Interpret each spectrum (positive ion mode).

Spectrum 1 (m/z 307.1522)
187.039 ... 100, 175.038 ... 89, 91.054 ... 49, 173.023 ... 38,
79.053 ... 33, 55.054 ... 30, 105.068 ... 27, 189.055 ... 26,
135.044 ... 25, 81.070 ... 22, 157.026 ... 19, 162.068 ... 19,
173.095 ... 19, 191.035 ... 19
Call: Tentative composition C17H23O5+. (p = 0.82). Elutes at 176 s.
Peaks:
m/z 55.054 C4H7+
m/z 79.053 C6H7+
m/z 81.070 C6H9+
m/z 91.054 C7H7+
m/z 105.068 C8H9+
m/z 135.044 C8H7O2+
m/z 173.095 C12H13O+
m/z 175.038 C10H7O3+
m/z 189.055 C11H9O3+
m/z 191.035 C10H7O4+

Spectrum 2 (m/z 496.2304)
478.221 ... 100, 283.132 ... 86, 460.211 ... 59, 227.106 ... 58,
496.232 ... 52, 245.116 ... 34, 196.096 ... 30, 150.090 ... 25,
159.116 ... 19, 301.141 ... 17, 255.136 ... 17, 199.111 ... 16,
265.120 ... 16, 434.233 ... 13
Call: Tentative composition C28H34NO7+. This ion alone may not settle the call. (p = 0.72). Elutes at 166 s.
Peaks:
m/z 150.090 C9H12NO+
m/z 159.116 C12H15+
m/z 196.096 C10H14NO3+
m/z 199.111 C14H15O+
m/z 227.106 C15H15O2+
m/z 245.116 C15H17O3+
m/z 255.136 C17H19O2+
m/z 265.120 C18H17O2+
m/z 283.132 C18H19O3+
m/z 301.141 C18H21O4+
m/z 434.233 C27H32NO4+ (CH2O3 lost)
m/z 460.211 C28H30NO5+ (2 H2O lost)
m/z 478.221 C28H32NO6+ (H2O lost)
m/z 496.232 precursor

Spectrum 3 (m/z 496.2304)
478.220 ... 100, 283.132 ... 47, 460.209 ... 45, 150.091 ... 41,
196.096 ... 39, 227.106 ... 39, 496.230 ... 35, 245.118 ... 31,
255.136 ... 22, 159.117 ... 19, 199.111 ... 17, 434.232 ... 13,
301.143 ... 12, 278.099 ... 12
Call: Ion C28H34NO7+, likely [M+H]+ of C28H33NO7; structure open. A better scan would help confirm this. (p = 0.81). Elutes at 175 s.
Peaks:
m/z 150.091 C9H12NO+
m/z 159.117 C12H15+
m/z 196.096 C10H14NO3+
m/z 199.111 C14H15O+
m/z 227.106 C15H15O2+
m/z 245.118 C15H17O3+
m/z 255.136 C17H19O2+
m/z 278.099 C14H16NO5+
m/z 283.132 C18H19O3+
m/z 301.143 C18H21O4+
m/z 434.232 C27H32NO4+ (CH2O3 lost)
m/z 460.209 C28H30NO5+ (2 H2O lost)
m/z 478.220 C28H32NO6+ (H2O lost)
m/z 496.230 precursor

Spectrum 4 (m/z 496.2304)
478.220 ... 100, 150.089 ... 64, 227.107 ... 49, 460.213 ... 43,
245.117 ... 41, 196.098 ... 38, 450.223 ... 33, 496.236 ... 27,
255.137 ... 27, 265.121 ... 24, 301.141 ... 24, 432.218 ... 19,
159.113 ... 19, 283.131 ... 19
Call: Ion C28H34NO7+, likely [M+H]+ of C28H33NO7; structure open. A better scan would help confirm this. (p = 0.81). Elutes at 179 s.
Peaks:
m/z 196.098 C10H14NO3+
m/z 227.107 C15H15O2+
m/z 245.117 C15H17O3+
m/z 255.137 C17H19O2+
m/z 265.121 C18H17O2+
m/z 283.131 C18H19O3+
m/z 301.141 C18H21O4+
m/z 432.218 C27H30NO4+ (CH2O2 + H2O lost)
m/z 450.223 C27H32NO5+ (CH2O2 lost)
m/z 460.213 C28H30NO5+ (2 H2O lost)
m/z 478.220 C28H32NO6+ (H2O lost)
m/z 496.236 precursor

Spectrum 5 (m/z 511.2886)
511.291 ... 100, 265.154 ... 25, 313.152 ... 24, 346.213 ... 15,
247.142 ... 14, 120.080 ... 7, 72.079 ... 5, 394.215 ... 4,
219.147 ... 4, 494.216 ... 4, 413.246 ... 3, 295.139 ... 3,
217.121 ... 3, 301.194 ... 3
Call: Ion C28H39N4O5+, likely [M+H]+ of C28H38N4O5; structure open. A better scan would help confirm this. (p = 0.89). Elutes at 164 s.
Peaks:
m/z 72.079 C4H10N+
m/z 120.080 C8H10N+
m/z 217.121 C14H17O2+
m/z 265.154 C14H21N2O3+
m/z 295.139 C13H19N4O4+
m/z 301.194 C23H25+
m/z 511.291 precursor
Chance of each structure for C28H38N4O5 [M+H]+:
Bilaid A, CC(C)C(NC(=O)C(N)Cc1ccccc1)C(=O)NC(C(=O)NC(Cc1ccccc1)C(=O)O)C(C)C, p=0.30
CC(C)C(N)C(=O)NC(C(=O)NC(Cc1ccccc1)C(=O)NC(Cc1ccccc1)C(=O)O)C(C)C (in silico), p=0.04
none of these, p=0.66

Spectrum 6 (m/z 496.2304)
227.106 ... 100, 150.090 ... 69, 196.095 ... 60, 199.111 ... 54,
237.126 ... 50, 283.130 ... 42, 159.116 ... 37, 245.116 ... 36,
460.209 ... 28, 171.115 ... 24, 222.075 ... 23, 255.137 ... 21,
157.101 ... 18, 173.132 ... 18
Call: Tentative composition C28H34NO7+. This ion alone may not settle the call. (p = 0.75). Elutes at 166 s.
Peaks:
m/z 150.090 C9H12NO+
m/z 157.101 C12H13+
m/z 159.116 C12H15+
m/z 171.115 C13H15+
m/z 173.132 C13H17+
m/z 196.095 C10H14NO3+
m/z 199.111 C14H15O+
m/z 222.075 C11H12NO4+
m/z 227.106 C15H15O2+
m/z 237.126 C17H17O+
m/z 245.116 C15H17O3+
m/z 255.137 C17H19O2+
m/z 283.130 C18H19O3+
m/z 460.209 C28H30NO5+ (2 H2O lost)

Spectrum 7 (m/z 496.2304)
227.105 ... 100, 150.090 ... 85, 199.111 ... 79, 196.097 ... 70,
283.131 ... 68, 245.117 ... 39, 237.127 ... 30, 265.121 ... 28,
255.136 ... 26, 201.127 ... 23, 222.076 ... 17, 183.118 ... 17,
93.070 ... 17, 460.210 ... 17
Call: Tentative composition C28H34NO7+. This ion alone may not settle the call. (p = 0.74). Elutes at 173 s.
Peaks:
m/z 93.070 C7H9+
m/z 150.090 C9H12NO+
m/z 183.118 C14H15+
m/z 196.097 C10H14NO3+
m/z 199.111 C14H15O+
m/z 201.127 C14H17O+
m/z 222.076 C11H12NO4+
m/z 227.105 C15H15O2+
m/z 237.127 C17H17O+
m/z 245.117 C15H17O3+
m/z 255.136 C17H19O2+
m/z 265.121 C18H17O2+
m/z 283.131 C18H19O3+
m/z 460.210 C28H30NO5+ (2 H2O lost)

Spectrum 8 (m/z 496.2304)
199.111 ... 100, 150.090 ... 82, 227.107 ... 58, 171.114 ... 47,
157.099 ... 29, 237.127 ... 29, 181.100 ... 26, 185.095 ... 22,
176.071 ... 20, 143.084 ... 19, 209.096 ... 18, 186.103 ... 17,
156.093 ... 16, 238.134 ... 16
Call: Tentative composition C28H34NO7+. A better scan would help confirm this. (p = 0.89). Elutes at 170 s.
Peaks:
m/z 143.084 C11H11+
m/z 150.090 C9H12NO+
m/z 157.099 C12H13+
m/z 171.114 C13H15+
m/z 176.071 C10H10NO2+
m/z 181.100 C14H13+
m/z 185.095 C13H13O+
m/z 199.111 C14H15O+
m/z 209.096 C15H13O+
m/z 227.107 C15H15O2+
m/z 237.127 C17H17O+

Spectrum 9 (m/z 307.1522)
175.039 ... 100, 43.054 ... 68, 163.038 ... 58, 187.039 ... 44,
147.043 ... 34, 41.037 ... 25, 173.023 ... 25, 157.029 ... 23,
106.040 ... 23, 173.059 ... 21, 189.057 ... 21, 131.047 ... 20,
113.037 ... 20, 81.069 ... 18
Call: Ion C17H23O5+, likely [M+H]+ of C17H22O5; structure open. (p = 0.89). Elutes at 165 s.
Peaks:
m/z 41.037 C3H5+
m/z 43.054 C3H7+
m/z 81.069 C6H9+
m/z 113.037 C9H5+
m/z 131.047 C9H7O+
m/z 147.043 C9H7O2+
m/z 163.038 C9H7O3+
m/z 173.059 C11H9O2+
m/z 175.039 C10H7O3+

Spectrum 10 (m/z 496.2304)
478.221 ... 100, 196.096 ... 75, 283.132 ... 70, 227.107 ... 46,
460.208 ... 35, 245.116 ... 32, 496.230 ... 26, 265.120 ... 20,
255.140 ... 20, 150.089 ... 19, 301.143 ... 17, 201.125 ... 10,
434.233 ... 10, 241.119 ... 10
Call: Tentative composition C28H34NO7+. This ion alone may not settle the call. (p = 0.59). Elutes at 170 s.
Peaks:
m/z 196.096 C10H14NO3+
m/z 201.125 C14H17O+
m/z 227.107 C15H15O2+
m/z 241.119 C16H17O2+
m/z 245.116 C15H17O3+
m/z 265.120 C18H17O2+
m/z 283.132 C18H19O3+
m/z 301.143 C18H21O4+
m/z 434.233 C27H32NO4+ (CH2O3 lost)
m/z 460.208 C28H30NO5+ (2 H2O lost)
m/z 478.221 C28H32NO6+ (H2O lost)
m/z 496.230 precursor

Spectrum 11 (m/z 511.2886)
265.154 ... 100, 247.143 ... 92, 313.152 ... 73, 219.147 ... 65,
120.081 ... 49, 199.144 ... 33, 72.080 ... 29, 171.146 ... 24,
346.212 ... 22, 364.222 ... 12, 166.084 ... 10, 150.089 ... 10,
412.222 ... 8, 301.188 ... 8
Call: Ion C28H39N4O5+, likely [M+H]+ of C28H38N4O5; structure open. A better scan would help confirm this. (p = 0.89). Elutes at 164 s.
Peaks:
m/z 72.080 C4H10N+
m/z 120.081 C8H10N+
m/z 199.144 C10H19N2O2+
m/z 247.143 C14H19N2O2+
m/z 265.154 C14H21N2O3+
m/z 412.222 C23H30N3O4+ (C5H9NO lost)
Chance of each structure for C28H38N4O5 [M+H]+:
Bilaid A, CC(C)C(NC(=O)C(N)Cc1ccccc1)C(=O)NC(C(=O)NC(Cc1ccccc1)C(=O)O)C(C)C, p=0.30
CC(C)C(N)C(=O)NC(C(=O)NC(Cc1ccccc1)C(=O)NC(Cc1ccccc1)C(=O)O)C(C)C (in silico), p=0.04
none of these, p=0.66

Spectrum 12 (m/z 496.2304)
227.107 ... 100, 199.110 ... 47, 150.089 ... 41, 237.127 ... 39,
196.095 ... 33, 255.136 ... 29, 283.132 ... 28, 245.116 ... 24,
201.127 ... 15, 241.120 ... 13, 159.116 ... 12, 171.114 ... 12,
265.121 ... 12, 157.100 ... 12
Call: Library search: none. Tentative formulas, best first: C26H35NNaO7+ (score 0.13, explains 97%). Elutes at 168 s.

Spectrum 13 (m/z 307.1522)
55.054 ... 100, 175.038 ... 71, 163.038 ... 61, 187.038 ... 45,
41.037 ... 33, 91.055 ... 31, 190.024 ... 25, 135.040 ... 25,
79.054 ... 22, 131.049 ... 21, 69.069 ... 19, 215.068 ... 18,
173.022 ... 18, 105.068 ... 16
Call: Ion C17H23O5+, likely [M+H]+ of C17H22O5; structure open. A better scan would help confirm this. (p = 0.87). Elutes at 178 s.
Peaks:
m/z 41.037 C3H5+
m/z 55.054 C4H7+
m/z 69.069 C5H9+
m/z 79.054 C6H7+
m/z 91.055 C7H7+
m/z 105.068 C8H9+
m/z 131.049 C9H7O+
m/z 163.038 C9H7O3+
m/z 175.038 C10H7O3+
Chance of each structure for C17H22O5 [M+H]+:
CCCCCCCC1CC2=CC(=O)C(C(=O)O)=C(O)C2=CO1, p=0.14
none of these, p=0.86

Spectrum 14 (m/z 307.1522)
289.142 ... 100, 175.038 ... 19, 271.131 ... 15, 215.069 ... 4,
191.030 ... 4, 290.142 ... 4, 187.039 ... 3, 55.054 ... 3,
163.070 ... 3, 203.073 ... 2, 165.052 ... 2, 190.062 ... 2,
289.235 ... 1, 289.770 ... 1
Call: Ion C17H23O5+, likely [M+H]+ of C17H22O5; structure open. (p = 0.74). Elutes at 174 s.
Peaks:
m/z 175.038 C10H7O3+
m/z 271.131 C17H19O3+ (2 H2O lost)
m/z 289.142 C17H21O4+ (H2O lost)

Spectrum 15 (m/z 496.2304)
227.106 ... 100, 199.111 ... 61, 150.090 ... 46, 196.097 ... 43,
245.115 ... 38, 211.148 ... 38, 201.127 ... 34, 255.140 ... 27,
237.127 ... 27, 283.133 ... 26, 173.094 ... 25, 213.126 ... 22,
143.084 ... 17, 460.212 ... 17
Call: Composition C28H34NO7+; not identified further. A better scan would help confirm this. (p = 0.91). Elutes at 177 s.
Peaks:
m/z 143.084 C11H11+
m/z 150.090 C9H12NO+
m/z 173.094 C12H13O+
m/z 196.097 C10H14NO3+
m/z 199.111 C14H15O+
m/z 201.127 C14H17O+
m/z 211.148 C16H19+
m/z 213.126 C15H17O+
m/z 227.106 C15H15O2+
m/z 237.127 C17H17O+
m/z 245.115 C15H17O3+
m/z 283.133 C18H19O3+
m/z 460.212 C28H30NO5+ (2 H2O lost)

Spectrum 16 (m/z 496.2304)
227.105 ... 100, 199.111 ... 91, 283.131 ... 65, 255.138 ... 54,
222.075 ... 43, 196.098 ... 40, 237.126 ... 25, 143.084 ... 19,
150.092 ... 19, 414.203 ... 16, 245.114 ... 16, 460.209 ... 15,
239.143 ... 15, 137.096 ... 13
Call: Ion C28H34NO7+, likely [M+H]+ of C28H33NO7; structure open. A better scan would help confirm this. (p = 0.81). Elutes at 175 s.
Peaks:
m/z 137.096 C9H13O+
m/z 143.084 C11H11+
m/z 150.092 C9H12NO+
m/z 196.098 C10H14NO3+
m/z 199.111 C14H15O+
m/z 222.075 C11H12NO4+
m/z 227.105 C15H15O2+
m/z 237.126 C17H17O+
m/z 239.143 C17H19O+
m/z 245.114 C15H17O3+
m/z 255.138 C17H19O2+
m/z 283.131 C18H19O3+
m/z 460.209 C28H30NO5+ (2 H2O lost)

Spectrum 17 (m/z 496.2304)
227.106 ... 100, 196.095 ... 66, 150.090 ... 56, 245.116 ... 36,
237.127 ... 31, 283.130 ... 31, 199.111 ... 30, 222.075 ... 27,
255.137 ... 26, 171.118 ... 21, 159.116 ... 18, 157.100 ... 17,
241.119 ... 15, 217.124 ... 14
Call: Ion C28H34NO7+, likely [M+H]+ of C28H33NO7; structure open. A better scan would help confirm this. (p = 0.81). Elutes at 179 s.
Peaks:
m/z 150.090 C9H12NO+
m/z 157.100 C12H13+
m/z 159.116 C12H15+
m/z 171.118 C13H15+
m/z 196.095 C10H14NO3+
m/z 199.111 C14H15O+
m/z 217.124 C14H17O2+
m/z 222.075 C11H12NO4+
m/z 227.106 C15H15O2+
m/z 237.127 C17H17O+
m/z 241.119 C16H17O2+
m/z 245.116 C15H17O3+
m/z 255.137 C17H19O2+
m/z 283.130 C18H19O3+

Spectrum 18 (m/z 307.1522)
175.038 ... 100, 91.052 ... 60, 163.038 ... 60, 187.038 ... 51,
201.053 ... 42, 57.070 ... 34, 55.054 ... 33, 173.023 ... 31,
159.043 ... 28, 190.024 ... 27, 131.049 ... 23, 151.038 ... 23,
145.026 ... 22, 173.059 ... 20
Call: Ion C17H23O5+, likely [M+H]+ of C17H22O5; structure open. (p = 0.84). Elutes at 170 s.
Peaks:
m/z 55.054 C4H7+
m/z 57.070 C4H9+
m/z 91.052 C7H7+
m/z 131.049 C9H7O+
m/z 145.026 C9H5O2+
m/z 151.038 C8H7O3+
m/z 159.043 C10H7O2+
m/z 163.038 C9H7O3+
m/z 173.059 C11H9O2+
m/z 175.038 C10H7O3+
Chance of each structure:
CCCCCCCC1CC2=CC(=O)C(C(=O)O)=C(O)C2=CO1 as [M+H]+, p=0.05
CJ-12, CCCCCCCC1Cc2cc(O)c(C(=O)O)c(O)c2C(O)O1 as [M+H-H2O]+, p=0.05
none of these, p=0.90

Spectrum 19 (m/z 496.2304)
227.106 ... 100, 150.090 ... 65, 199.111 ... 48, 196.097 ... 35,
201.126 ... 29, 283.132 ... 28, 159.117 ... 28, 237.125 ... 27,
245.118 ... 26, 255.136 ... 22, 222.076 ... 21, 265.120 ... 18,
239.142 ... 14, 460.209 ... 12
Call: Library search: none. Tentative formulas, best first: C28H34NO7+ (score 0.77, explains 94%). If right, neutral C28H33NO7, [M+H]+. If C28H34NO7+: fragment formulas: 460.209 C28H30NO5+, 283.132 C18H19O3+, 265.120 C18H17O2+, 255.136 C17H19O2+, 245.118 C15H17O3+, 239.142 C17H19O+, 237.125 C17H17O+, 227.106 C15H15O2+, 222.076 C11H12NO4+, 201.126 C14H17O+, 199.111 C14H15O+, 196.097 C10H14NO3+, 159.117 C12H15+, 150.090 C9H12NO+. Neutral losses: 2 H2O to 460.209. Elutes at 170 s.

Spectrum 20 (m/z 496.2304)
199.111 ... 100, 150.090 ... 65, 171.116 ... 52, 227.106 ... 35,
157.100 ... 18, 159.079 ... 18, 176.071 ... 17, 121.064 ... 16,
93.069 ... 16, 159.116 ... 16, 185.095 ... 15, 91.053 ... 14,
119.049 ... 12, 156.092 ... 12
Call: Tentative composition C28H34NO7+. This ion alone may not settle the call. (p = 0.71). Elutes at 164 s.
Peaks:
m/z 91.053 C7H7+
m/z 93.069 C7H9+
m/z 119.049 C8H7O+
m/z 121.064 C8H9O+
m/z 150.090 C9H12NO+
m/z 157.100 C12H13+
m/z 159.079 C11H11O+
m/z 159.116 C12H15+
m/z 171.116 C13H15+
m/z 176.071 C10H10NO2+
m/z 185.095 C13H13O+
m/z 199.111 C14H15O+
m/z 227.106 C15H15O2+

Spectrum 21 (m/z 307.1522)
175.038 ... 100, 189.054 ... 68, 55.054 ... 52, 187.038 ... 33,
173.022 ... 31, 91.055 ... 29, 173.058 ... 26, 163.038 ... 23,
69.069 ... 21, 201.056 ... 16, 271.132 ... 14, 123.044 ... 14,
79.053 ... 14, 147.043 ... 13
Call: Ion C17H23O5+, likely [M+H]+ of C17H22O5; structure open. (p = 0.86). Elutes at 167 s.
Peaks:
m/z 55.054 C4H7+
m/z 69.069 C5H9+
m/z 79.053 C6H7+
m/z 91.055 C7H7+
m/z 123.044 C7H7O2+
m/z 147.043 C9H7O2+
m/z 163.038 C9H7O3+
m/z 173.058 C11H9O2+
m/z 175.038 C10H7O3+
m/z 189.054 C11H9O3+
m/z 271.132 C17H19O3+ (2 H2O lost)
Chance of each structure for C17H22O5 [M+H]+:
CCCCCCCC1CC2=CC(=O)C(C(=O)O)=C(O)C2=CO1, p=0.14
none of these, p=0.86

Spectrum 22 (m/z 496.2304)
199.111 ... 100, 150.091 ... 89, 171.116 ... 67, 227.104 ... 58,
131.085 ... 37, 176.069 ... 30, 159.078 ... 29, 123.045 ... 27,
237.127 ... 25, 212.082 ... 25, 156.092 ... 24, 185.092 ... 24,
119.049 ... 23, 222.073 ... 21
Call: Tentative composition C28H34NO7+. A better scan would help confirm this. (p = 0.86). Elutes at 168 s.
Peaks:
m/z 119.049 C8H7O+
m/z 123.045 C7H7O2+
m/z 131.085 C10H11+
m/z 150.091 C9H12NO+
m/z 171.116 C13H15+
m/z 176.069 C10H10NO2+
m/z 199.111 C14H15O+
m/z 227.104 C15H15O2+
m/z 237.127 C17H17O+

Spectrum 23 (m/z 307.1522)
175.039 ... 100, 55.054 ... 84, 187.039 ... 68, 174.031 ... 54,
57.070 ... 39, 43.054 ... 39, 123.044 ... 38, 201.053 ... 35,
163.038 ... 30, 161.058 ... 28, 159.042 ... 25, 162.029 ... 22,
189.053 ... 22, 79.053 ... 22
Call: Ion C17H23O5+, likely [M+H]+ of C17H22O5; structure open. (p = 0.89). Elutes at 172 s.
Peaks:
m/z 43.054 C3H7+
m/z 55.054 C4H7+
m/z 57.070 C4H9+
m/z 79.053 C6H7+
m/z 123.044 C7H7O2+
m/z 159.042 C10H7O2+
m/z 161.058 C10H9O2+
m/z 163.038 C9H7O3+
m/z 175.039 C10H7O3+
m/z 189.053 C11H9O3+
Chance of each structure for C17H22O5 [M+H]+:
CCCCCCCC1CC2=CC(=O)C(C(=O)O)=C(O)C2=CO1, p=0.15
none of these, p=0.85

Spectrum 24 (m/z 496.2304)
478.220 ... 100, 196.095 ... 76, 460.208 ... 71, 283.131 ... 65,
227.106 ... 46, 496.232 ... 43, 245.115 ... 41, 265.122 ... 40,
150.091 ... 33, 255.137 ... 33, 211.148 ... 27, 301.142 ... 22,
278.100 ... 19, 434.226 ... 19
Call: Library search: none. Tentative formulas, best first: C28H34NO7+ (score 0.70, explains 90%); C23H34N3O9+ (score 0.14, explains 94%). If C28H34NO7+: peaks explained: 478.220 C28H32NO6+, 460.208 C28H30NO5+, 301.142 C18H21O4+, 283.131 C18H19O3+, 278.100 C14H16NO5+, 265.122 C18H17O2+, 255.137 C17H19O2+, 245.115 C15H17O3+, 227.106 C15H15O2+, 211.148 C16H19+, 196.095 C10H14NO3+, 150.091 C9H12NO+. Neutral losses: H2O to 478.220, 2 H2O to 460.208. Elutes at 173 s.

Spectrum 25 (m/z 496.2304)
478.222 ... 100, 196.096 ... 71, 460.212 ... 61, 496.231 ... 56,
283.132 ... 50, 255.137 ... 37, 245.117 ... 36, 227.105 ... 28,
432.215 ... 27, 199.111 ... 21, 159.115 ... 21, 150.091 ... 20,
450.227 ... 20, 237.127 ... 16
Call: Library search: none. Tentative formulas, best first: C26H35NNaO7+ (score 0.59, explains 97%); C23H34N3O9+ (score 0.13, explains 100%). If right, neutral C26H35NO7, [M+Na]+. If C26H35NNaO7+: peaks explained: 478.222 C26H33NNaO6+, 450.227 C25H33NNaO5+, 432.215 C25H31NNaO4+, 237.127 C17H17O+, 150.091 C9H12NO+. Neutral losses: H2O to 478.222, 2 H2O to 460.212, CH2O2 to 450.227, CH2O2 + H2O to 432.215. Elutes at 168 s.

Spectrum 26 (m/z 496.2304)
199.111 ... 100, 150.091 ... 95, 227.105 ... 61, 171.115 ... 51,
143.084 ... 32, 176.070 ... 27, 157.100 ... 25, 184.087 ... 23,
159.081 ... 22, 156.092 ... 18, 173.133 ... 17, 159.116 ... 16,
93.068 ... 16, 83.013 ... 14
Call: Tentative composition C28H34NO7+. A better scan would help confirm this. (p = 0.84). Elutes at 166 s.
Peaks:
m/z 83.013 C4H3O2+
m/z 93.068 C7H9+
m/z 143.084 C11H11+
m/z 150.091 C9H12NO+
m/z 157.100 C12H13+
m/z 159.081 C11H11O+
m/z 159.116 C12H15+
m/z 171.115 C13H15+
m/z 173.133 C13H17+
m/z 176.070 C10H10NO2+
m/z 199.111 C14H15O+
m/z 227.105 C15H15O2+

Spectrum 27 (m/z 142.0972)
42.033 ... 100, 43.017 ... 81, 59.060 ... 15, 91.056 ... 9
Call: Ion C6H12N3O+, likely [M+H]+ of C6H11N3O; structure open. (p = 0.87). Elutes at 177 s.
Peaks:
m/z 42.033 C2H4N+
m/z 43.017 C2H3O+ (C4H9N3 lost)
m/z 59.060 C2H7N2+ (C4H5NO lost)

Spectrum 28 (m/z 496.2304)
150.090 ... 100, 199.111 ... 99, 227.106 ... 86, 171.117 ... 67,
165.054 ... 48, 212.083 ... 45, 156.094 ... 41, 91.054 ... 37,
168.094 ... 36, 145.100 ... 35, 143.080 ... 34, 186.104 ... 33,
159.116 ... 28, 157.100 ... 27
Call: Composition C28H34NO7+; not identified further. A better scan would help confirm this. (p = 0.91). Elutes at 177 s.
Peaks:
m/z 91.054 C7H7+
m/z 145.100 C11H13+
m/z 150.090 C9H12NO+
m/z 157.100 C12H13+
m/z 159.116 C12H15+
m/z 165.054 C9H9O3+
m/z 171.117 C13H15+
m/z 199.111 C14H15O+
m/z 227.106 C15H15O2+

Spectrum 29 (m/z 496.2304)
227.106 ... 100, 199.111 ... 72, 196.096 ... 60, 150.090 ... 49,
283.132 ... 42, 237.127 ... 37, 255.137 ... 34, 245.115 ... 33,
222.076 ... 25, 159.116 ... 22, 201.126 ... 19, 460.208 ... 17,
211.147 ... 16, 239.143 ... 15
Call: Tentative composition C28H34NO7+. This ion alone may not settle the call. (p = 0.83). Elutes at 163 s.
Peaks:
m/z 150.090 C9H12NO+
m/z 159.116 C12H15+
m/z 196.096 C10H14NO3+
m/z 199.111 C14H15O+
m/z 201.126 C14H17O+
m/z 211.147 C16H19+
m/z 222.076 C11H12NO4+
m/z 227.106 C15H15O2+
m/z 237.127 C17H17O+
m/z 239.143 C17H19O+
m/z 245.115 C15H17O3+
m/z 255.137 C17H19O2+
m/z 283.132 C18H19O3+
m/z 460.208 C28H30NO5+ (2 H2O lost)

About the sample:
Species: Penicillium atrosanguineum
Instrument: 6545 Q-TOF LC/MS
Genotype: wild type
Time: 11 days
Extract: methanol 1:1
Strain: 34669
Medium: liquid CYA
Data set: Phoenicin switch: Penicillium atrosanguineum on various growth media dataset 2
Tags: Penicillium, phoenicin
Accession: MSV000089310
